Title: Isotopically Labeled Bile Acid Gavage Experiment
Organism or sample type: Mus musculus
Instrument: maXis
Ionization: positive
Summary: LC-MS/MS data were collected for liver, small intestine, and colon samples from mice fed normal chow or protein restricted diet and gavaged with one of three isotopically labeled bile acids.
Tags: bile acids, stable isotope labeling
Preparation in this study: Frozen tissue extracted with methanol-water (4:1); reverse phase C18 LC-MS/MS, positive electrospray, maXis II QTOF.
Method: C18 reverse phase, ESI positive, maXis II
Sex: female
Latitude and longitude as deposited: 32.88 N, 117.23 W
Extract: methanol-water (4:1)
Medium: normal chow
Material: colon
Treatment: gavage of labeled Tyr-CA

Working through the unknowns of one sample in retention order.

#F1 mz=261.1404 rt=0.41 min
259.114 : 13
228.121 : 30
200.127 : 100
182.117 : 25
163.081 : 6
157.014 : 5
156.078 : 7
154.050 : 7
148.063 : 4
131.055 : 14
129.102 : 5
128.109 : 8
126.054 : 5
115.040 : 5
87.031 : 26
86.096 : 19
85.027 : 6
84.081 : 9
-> Unknown.

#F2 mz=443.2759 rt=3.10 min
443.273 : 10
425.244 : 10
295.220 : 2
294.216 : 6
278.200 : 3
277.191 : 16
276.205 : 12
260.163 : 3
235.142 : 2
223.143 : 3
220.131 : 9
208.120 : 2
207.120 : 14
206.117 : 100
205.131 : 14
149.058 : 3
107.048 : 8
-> Unknown.

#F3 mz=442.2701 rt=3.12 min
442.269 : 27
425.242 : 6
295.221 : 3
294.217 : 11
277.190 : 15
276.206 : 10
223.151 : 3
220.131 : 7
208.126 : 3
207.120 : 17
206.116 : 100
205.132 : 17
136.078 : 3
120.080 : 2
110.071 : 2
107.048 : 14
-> Main product ions: 206.116 C12H16NO2+, 205.132 C12H17N2O+. Ion C25H36N3O4+, likely [M+H]+ of C25H35N3O4; structure open. Class: Phenols.
Ranked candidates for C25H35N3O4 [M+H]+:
  NCCCCN(CCCNC(=O)CCc1ccc(O)cc1)C(=O)CCc1ccc(O)cc1 (in silico) 0.11
  O=C(CCc1ccc(O)cc1)NCCCCNCCCNC(=O)CCc1ccc(O)cc1 (in silico) 0.05
  something else 0.84

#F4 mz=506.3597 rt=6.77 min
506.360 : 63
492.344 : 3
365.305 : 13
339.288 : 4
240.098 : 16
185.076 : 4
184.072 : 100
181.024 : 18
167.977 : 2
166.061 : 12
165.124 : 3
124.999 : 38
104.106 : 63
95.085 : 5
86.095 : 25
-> A weak lead: LPC O-18:2, C26H52NO6P, [M+H]+.

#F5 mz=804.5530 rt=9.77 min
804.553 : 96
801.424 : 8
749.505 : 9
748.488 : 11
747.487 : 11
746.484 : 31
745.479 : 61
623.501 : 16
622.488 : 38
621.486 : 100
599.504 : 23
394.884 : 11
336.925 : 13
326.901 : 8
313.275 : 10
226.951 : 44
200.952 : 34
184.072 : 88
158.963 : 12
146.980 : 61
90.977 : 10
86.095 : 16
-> Mass differences fit C4H8 to 748.488. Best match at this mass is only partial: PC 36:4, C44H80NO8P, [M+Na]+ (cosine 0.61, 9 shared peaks).

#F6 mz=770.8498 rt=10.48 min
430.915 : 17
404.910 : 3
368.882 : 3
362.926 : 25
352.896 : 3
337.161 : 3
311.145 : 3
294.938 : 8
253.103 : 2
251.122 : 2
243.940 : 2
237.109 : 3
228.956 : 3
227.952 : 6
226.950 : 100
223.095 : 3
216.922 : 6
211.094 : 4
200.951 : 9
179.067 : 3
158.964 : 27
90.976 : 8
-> Reads as salt cluster ion (C11H7O18F6Na10+). This scan alone may not settle the call.
